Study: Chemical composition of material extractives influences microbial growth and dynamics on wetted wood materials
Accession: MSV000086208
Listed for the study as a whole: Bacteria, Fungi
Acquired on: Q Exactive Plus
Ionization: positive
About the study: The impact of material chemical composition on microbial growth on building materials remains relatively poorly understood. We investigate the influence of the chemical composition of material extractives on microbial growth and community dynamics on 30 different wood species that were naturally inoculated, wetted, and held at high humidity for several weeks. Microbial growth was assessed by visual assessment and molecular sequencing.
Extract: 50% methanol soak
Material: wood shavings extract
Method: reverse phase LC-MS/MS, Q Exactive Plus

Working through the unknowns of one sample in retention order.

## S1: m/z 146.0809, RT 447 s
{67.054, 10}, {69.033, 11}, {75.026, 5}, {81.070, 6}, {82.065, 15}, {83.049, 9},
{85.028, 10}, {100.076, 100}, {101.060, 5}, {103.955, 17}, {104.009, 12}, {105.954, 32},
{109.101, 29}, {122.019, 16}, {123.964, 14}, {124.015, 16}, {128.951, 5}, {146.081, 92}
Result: C6H12NO3+; most likely C6H11NO3 as [M+H]+. No structure assigned.

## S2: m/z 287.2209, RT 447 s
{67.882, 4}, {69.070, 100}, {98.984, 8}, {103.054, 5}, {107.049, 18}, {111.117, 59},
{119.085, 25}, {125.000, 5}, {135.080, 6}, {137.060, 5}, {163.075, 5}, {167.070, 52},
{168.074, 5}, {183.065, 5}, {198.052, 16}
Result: [M+H]+ of C16H30O4, probably 2,2,4-Trimethyl-1,3-pentadienol diisobutyrate, CC(C)C(=O)OCC(C)(C)C(OC(=O)C(C)C)C(C)C. Class: Carboxylic acids and derivatives.
Peaks: m/z 69.070 C5H9+; m/z 103.054 C8H7+; m/z 107.049 C7H7O+; m/z 111.117 C8H15+; m/z 119.085 C9H11+; m/z 135.080 C9H11O+; m/z 137.060 C8H9O2+
Possible structures for C16H30O4 [M+H]+ (probability): 0.79 2,2,4-Trimethyl-1,3-pentadienol diisobutyrate, CC(C)C(=O)OCC(C)(C)C(OC(=O)C(C)C)C(C)C; 0.21 something else

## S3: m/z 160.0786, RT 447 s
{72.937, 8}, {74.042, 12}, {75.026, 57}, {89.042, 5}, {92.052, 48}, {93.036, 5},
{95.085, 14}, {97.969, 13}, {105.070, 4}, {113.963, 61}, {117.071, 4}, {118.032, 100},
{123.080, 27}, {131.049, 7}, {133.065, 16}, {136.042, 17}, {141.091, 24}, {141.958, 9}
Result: Losses from the precursor: C3H6 to 118.032. Fragments with one fitting formula: 95.085 C7H11+. No confident formula. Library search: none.
